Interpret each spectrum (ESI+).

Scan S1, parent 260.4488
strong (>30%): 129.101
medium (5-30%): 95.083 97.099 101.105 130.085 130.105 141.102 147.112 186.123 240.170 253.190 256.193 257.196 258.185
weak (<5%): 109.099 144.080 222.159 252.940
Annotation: No confident match or formula. Eluted at 4.1 min.

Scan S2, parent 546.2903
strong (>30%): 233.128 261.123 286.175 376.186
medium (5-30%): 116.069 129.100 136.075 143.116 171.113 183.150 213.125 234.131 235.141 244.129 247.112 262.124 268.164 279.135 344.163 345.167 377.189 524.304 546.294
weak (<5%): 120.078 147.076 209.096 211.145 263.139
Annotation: Tentatively CC(N)C(=O)NC(C(=O)N1CCCC1C(=O)NC(Cc1ccc(O)cc1)C(=O)N1CCCC1C(=O)O)C(C)C or a related isomer (C27H39N5O7, [M+H]+). Class: Polypeptides. Confidence 0.51. Eluted at 4.3 min.
Peak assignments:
  345.167 = C20H25O5+
  279.135 = C19H19O2+
  235.141 = C13H19N2O2+
  213.125 = C15H17O+
  171.113 = C8H15N2O2+
  143.116 = C7H15N2O+
  136.075 = C8H10NO+
  116.069 = C5H10NO2+

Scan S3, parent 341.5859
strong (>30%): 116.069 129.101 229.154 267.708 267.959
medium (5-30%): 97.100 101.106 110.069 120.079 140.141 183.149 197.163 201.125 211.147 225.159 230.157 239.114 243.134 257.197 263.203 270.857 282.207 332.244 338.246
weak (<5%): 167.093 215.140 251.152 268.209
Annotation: By mass alone: 140.141 C9H18N+, 116.069 C5H10NO2+, 101.106 C5H13N2+, 97.100 C7H13+. Eluted at 4.8 min.

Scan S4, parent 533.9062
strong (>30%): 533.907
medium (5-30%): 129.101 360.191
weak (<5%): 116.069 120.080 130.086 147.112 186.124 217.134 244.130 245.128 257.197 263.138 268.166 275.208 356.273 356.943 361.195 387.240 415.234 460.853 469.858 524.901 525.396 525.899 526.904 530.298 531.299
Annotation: By mass alone: 120.080 C8H10N+, 116.069 C5H10NO2+. Eluted at 4.8 min.

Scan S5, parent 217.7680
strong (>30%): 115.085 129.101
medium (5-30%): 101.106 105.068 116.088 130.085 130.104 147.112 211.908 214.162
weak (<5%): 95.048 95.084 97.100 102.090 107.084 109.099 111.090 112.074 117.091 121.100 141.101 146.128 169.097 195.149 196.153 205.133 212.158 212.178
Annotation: Unknown. Eluted at 4.8 min.

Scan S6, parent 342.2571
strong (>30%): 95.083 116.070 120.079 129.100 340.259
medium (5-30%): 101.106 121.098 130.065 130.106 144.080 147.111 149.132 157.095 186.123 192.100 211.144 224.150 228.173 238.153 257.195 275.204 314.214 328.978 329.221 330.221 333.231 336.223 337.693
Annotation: By mass alone: 149.132 C11H17+, 116.070 C5H10NO2+, 101.106 C5H13N2+. Eluted at 6.2 min.

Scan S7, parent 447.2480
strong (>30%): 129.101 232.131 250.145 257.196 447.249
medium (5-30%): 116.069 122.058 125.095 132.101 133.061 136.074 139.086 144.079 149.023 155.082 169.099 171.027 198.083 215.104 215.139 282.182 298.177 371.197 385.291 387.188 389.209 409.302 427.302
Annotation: By mass alone: 116.069 C5H10NO2+. Eluted at 6.5 min.

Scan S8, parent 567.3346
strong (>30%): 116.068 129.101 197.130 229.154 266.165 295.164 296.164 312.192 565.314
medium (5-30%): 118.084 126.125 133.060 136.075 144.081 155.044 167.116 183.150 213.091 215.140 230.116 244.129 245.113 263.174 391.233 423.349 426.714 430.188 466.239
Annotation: By mass alone: 126.125 C8H16N+, 118.084 C5H12NO2+, 116.068 C5H10NO2+. Eluted at 6.6 min.

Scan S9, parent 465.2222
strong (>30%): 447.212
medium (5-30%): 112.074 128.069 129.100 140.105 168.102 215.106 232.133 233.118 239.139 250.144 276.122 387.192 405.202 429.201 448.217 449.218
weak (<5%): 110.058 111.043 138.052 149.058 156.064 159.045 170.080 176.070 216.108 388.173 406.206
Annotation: Mass differences fit H2O to 447.212, C2H4O2 to 405.202. Ranked ion formulas (unconfirmed): C23H33N2O8+, score 0.31. Eluted at 6.6 min.

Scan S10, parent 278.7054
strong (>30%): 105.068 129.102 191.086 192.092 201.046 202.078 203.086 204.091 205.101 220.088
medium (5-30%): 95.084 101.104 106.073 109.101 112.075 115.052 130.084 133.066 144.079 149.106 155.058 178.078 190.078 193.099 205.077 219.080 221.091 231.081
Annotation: No annotation. Eluted at 6.8 min.

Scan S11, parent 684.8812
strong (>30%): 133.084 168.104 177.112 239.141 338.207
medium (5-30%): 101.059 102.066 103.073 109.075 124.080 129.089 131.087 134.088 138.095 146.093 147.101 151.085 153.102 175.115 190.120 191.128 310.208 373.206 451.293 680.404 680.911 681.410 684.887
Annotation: By mass alone: 153.102 C8H13N2O+. Eluted at 9.0 min.

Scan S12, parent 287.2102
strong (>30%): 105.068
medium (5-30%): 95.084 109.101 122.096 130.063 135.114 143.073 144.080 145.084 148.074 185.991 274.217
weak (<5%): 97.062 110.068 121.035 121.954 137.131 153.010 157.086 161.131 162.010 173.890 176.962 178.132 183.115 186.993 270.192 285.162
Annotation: C18H27N2O+; most likely C18H26N2O as [M+H]+. No structure assigned. A better scan would help confirm this. Confidence 0.89. Eluted at 9.1 min.
Peak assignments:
  148.074 = C9H10NO+
  144.080 = C10H10N+
  135.114 = C10H15+
  130.063 = C9H8N+
  122.096 = C8H12N+
  109.101 = C8H13+
  105.068 = C8H9+
  95.084 = C7H11+

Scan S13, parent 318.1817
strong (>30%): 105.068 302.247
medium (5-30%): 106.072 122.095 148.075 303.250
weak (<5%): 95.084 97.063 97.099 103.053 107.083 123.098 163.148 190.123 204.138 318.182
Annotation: C20H25NNaO+; most likely C20H25NO as [M+Na]+. No structure assigned. This ion alone may not settle the call. Confidence 0.73. Eluted at 9.4 min.
Peak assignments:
  318.182 = C20H25NNaO+ (precursor)
  148.075 = C9H10NO+
  122.095 = C8H12N+
  105.068 = C8H9+

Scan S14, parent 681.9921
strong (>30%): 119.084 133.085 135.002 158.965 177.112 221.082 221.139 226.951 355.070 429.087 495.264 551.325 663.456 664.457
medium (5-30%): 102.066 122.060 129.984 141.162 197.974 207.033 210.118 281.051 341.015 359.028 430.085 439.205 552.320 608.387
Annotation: By mass alone: 141.162 C10H21+. Eluted at 14.3 min.

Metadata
Sample origin: Xenorhabdus
Mass spectrometer: impact
Preparation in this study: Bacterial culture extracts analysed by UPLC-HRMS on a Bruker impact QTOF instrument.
Study: Xenorhabdus Photorhabdus GoetheUni
MassIVE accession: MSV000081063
